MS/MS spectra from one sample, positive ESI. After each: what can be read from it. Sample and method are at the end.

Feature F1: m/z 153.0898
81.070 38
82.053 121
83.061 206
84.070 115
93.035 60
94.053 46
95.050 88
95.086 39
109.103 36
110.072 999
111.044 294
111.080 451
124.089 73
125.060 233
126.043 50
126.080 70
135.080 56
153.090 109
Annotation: Neutral losses: C2H4 to 125.060, C2H2O to 111.080. Fragments with one fitting formula: 125.060 C7H9O2+, 111.044 C6H7O2+, 110.072 C5H8N3+. Possible markers: 110.072 (histidine immonium). No formula scored well. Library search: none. RT = 0.1 min

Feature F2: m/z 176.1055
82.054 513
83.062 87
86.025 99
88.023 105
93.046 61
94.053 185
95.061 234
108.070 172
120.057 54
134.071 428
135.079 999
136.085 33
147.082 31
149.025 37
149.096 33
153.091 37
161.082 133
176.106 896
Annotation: Fragments with one fitting formula: 161.082 C8H9N4+, 134.071 C7H8N3+. No formula scored well. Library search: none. RT = 0.1 min

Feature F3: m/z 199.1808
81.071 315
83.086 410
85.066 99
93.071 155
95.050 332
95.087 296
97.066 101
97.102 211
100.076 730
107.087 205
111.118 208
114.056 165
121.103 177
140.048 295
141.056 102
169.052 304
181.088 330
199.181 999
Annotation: Best ion formula, uncertain: C11H23N2O+. This spectrum alone may not be enough to confirm it. RT = 0.1 min

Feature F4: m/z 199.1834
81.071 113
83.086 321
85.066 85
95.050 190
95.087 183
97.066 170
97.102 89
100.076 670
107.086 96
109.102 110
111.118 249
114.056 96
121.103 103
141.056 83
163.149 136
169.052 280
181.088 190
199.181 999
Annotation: No formula scored well. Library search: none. RT = 0.4 min

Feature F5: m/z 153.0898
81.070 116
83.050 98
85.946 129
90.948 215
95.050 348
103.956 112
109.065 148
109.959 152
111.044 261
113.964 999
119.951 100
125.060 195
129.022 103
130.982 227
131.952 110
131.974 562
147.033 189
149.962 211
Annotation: Neutral losses: C2H4 to 125.060, C3H6 to 111.044. Fragments with one fitting formula: 125.060 C7H9O2+, 111.044 C6H7O2+, 95.050 C6H7O+. No formula scored well. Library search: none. RT = 0.5 min

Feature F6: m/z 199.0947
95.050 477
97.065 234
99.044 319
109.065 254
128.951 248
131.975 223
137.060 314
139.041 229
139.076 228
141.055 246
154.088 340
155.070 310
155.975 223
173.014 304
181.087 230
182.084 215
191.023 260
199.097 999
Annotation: Likely formula C10H14O4 ([M+H]+, ion C10H15O4+). (p = 0.71). RT = 0.5 min

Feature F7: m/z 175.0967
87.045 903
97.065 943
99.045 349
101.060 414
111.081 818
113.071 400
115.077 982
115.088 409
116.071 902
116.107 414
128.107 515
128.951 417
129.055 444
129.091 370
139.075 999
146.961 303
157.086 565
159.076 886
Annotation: Neutral losses: H2O to 157.086, 2 H2O to 139.075, C2H4O2 to 115.077, CH2O2 + H2O to 111.081. Likely formula C8H14O4 ([M+H]+, ion C8H15O4+). RT = 0.5 min

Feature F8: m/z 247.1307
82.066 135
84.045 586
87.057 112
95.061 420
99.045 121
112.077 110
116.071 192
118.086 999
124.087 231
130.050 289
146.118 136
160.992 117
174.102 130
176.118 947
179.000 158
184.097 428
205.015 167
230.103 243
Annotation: Fragments with one fitting formula: 118.086 C5H12NO2+, 95.061 C5H7N2+, 84.045 C4H6NO+. Possible markers: 84.045 (glutamate or glutamine fragment). No formula scored well. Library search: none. RT = 0.5 min

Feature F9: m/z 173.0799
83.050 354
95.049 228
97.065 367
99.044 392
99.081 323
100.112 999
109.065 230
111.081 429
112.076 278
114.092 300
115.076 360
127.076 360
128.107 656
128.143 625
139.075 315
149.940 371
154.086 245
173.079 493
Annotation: Neutral losses: CH2O2 to 127.076, CH2O2 + H2O to 109.065, C2H2O3 to 99.081. Fragments with one fitting formula: 111.081 C7H11O+, 99.044 C5H7O2+, 97.065 C6H9O+. No formula scored well. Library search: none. RT = 0.5 min

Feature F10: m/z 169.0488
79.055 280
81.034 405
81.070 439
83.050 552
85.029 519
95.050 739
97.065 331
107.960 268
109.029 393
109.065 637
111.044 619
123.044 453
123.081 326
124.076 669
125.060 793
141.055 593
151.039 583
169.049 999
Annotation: The ion at 85.029 would be the monomer if this is a proton-bound dimer. Neutral losses: H2O to 151.039, CO to 141.055, CO2 to 125.060, C2H2O3 to 95.050. Fragments with one fitting formula: 125.060 C7H9O2+, 109.065 C7H9O+, 95.050 C6H7O+. No formula scored well. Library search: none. RT = 0.5 min

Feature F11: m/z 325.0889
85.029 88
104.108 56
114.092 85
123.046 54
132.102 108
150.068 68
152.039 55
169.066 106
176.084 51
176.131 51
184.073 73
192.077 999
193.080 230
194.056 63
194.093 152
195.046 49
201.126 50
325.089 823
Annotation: Best ion formula, uncertain: C13H18NaO8+. This scan alone may not settle the call. (p = 0.84). RT = 0.6 min

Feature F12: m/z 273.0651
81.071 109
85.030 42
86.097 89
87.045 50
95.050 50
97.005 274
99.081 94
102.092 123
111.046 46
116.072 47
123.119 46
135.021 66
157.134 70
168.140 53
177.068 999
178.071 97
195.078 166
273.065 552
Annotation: Fragments with one fitting formula: 102.092 C5H12NO+, 99.081 C6H11O+, 81.071 C6H9+. No formula scored well. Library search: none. RT = 0.6 min

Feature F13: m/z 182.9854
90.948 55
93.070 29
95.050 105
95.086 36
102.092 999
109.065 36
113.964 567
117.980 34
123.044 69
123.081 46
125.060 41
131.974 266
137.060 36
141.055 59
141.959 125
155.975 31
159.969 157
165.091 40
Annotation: Reads as iron adduct ion (FeC5H7N2O2+). (p = 0.70). RT = 0.6 min

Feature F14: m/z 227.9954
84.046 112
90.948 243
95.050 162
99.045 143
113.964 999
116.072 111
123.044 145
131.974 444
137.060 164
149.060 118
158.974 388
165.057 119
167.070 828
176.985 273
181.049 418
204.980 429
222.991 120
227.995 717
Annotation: Reads as iron adduct ion (FeC7H10NO4+). (p = 0.77). RT = 0.6 min

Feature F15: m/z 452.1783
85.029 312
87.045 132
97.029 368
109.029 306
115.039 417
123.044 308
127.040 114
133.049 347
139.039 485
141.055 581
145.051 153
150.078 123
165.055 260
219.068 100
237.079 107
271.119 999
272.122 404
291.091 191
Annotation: Fragments: 271.119 C13H19O6+, 141.055 C7H9O3+, 139.039 C7H7O3+, 133.049 C5H9O4+, 115.039 C5H7O3+, 97.029 C5H5O2+. [M+NH4]+ of C18H26O12; a weak lead is COc1cc(OC2OC(COC3OCC(O)(CO)C3O)C(O)C(O)C2O)ccc1O or something close to it. (p = 0.51). RT = 0.6 min

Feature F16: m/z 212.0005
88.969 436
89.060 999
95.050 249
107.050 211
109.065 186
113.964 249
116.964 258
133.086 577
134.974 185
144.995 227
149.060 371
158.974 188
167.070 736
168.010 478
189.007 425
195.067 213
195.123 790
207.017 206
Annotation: Reads as iron adduct ion (FeC7H10NO3+). This scan alone may not settle the call. (p = 0.91). RT = 0.6 min

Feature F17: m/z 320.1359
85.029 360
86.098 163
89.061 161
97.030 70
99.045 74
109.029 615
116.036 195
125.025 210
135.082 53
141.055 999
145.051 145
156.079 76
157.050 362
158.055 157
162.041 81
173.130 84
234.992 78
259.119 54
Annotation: Fragments with one fitting formula: 141.055 C7H9O3+, 109.029 C6H5O2+, 85.029 C4H5O2+. No formula scored well. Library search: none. RT = 0.6 min

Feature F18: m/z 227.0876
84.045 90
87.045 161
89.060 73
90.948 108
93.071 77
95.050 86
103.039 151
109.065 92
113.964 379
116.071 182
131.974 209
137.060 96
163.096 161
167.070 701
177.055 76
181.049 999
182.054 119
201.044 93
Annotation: Fragments with one fitting formula: 103.039 C4H7O3+, 89.060 C4H9O2+, 87.045 C4H7O2+. No formula scored well. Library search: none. RT = 0.6 min

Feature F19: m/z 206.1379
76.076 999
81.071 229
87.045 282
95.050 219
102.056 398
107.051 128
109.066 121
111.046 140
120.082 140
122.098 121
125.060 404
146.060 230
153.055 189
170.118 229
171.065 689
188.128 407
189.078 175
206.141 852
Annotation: Neutral losses: H2O to 188.128, 2 H2O to 170.118. Fragments with one fitting formula: 102.056 C4H8NO2+, 87.045 C4H7O2+, 76.076 C3H10NO+. No formula scored well. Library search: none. RT = 0.6 min

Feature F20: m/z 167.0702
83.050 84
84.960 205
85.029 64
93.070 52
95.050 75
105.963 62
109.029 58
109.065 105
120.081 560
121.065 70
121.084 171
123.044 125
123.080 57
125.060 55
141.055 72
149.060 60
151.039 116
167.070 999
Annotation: Neutral losses: H2O to 149.060, CO2 to 123.080, CH2O2 to 121.065. Fragments with one fitting formula: 123.044 C7H7O2+, 109.065 C7H9O+, 83.050 C5H7O+. No formula scored well. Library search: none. RT = 0.7 min

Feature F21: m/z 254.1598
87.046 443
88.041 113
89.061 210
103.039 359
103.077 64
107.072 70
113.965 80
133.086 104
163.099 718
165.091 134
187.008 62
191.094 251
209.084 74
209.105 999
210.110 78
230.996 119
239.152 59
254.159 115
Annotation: Composition C10H24NO6+; not identified further. This scan alone may not settle the call. Much of the strong signal is not assigned to this ion. RT = 0.7 min

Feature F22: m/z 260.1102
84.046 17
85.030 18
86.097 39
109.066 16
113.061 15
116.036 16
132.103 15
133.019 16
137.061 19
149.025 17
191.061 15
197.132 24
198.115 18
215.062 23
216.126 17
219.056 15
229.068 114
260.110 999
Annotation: Neutral losses: CH5N to 229.068. Fragments with one fitting formula: 86.097 C5H12N+. Possible markers: 86.097 (leucine or isoleucine immonium). No formula scored well. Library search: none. RT = 0.7 min

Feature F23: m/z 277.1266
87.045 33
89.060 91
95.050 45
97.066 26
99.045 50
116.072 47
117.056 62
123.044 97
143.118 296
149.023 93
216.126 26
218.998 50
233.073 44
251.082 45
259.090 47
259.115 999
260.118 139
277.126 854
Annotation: Best ion formula, uncertain: C10H22NaO7+. This scan alone may not settle the call. (p = 0.63). RT = 0.7 min

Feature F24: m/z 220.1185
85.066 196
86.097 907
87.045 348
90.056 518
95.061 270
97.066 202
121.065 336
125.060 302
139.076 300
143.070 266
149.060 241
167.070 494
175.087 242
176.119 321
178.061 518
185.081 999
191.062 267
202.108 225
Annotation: Neutral losses: H2O to 202.108, H2O + NH3 to 185.081. Peaks explained: 185.081 C9H13O4+, 86.097 C5H12N+. Best ion formula, uncertain: C9H18NO5+. (p = 0.87). RT = 0.7 min

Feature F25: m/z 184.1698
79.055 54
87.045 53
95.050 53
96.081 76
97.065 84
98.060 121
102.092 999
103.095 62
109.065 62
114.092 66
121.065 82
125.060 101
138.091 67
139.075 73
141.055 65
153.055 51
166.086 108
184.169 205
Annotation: Likely formula C11H21NO ([M+H]+, ion C11H22NO+). (p = 0.73). RT = 0.7 min

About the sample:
Organism: Homo sapiens
Mass spectrometer: Q Exactive
Study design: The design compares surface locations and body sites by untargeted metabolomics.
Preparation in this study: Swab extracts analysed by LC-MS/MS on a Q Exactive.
Material: skin swab
Area: left
Data set: MS Human habitat Group 3
